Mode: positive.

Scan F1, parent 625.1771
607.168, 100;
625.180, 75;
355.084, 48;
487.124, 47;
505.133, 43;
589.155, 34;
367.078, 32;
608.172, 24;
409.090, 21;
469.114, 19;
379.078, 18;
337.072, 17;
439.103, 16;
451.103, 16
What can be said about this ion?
Ion formula C28H33O16+; adduct and structure open. A better scan would help confirm this. (p = 0.97). Elutes at 1.9 min.
Peak formulas, by exact mass: 337.072 = C19H13O6+; 355.084 = C12H19O12+; 367.078 = C20H15O7+; 439.103 = C16H23O14+ (C12H10O2 lost); 451.103 = C17H23O14+ (C11H10O2 lost); 469.114 = C17H25O15+ (C11H8O lost); 505.133 = C24H25O12+ (C4H8O4 lost); 589.155 = C28H29O14+ (2 H2O lost); 607.168 = C28H31O15+ (H2O lost); 625.180 = C28H33O16+ precursor

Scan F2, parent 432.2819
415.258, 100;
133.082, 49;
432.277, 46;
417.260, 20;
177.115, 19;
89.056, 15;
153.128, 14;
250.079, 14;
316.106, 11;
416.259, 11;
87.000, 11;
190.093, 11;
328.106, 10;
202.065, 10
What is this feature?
Ion formula probably C18H42NO10+. A better scan would help confirm this. Elutes at 1.9 min.

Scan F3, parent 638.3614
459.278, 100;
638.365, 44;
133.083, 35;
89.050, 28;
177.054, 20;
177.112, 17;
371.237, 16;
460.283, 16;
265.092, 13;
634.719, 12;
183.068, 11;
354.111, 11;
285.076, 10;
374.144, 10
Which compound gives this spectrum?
Ion C26H56NO16+, likely [M+NH4]+ of C26H52O16; structure open. Class: Organooxygen compounds. A better scan would help confirm this. (p = 0.90). Elutes at 1.9 min.
Peak formulas, by exact mass: 177.054 = C10H9O3+; 177.112 = C8H17O4+; 265.092 = C10H17O8+; 285.076 = C16H13O5+; 459.278 = C20H43O11+ (C6H13NO5 lost)
Candidates for C26H52O16 [M+NH4]+, with the chance of each: OCCOCCOCCOCCOCCOCCOCCOCCOCCOCCOC1OC(CO)C(O)C(O)C1O (in silico) 0.19; something else 0.81

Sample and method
Organism: Citrus sinensis
Mass spectrometer: maXis 4G
Material: leaf
Extract: ethanol (100%)
Study: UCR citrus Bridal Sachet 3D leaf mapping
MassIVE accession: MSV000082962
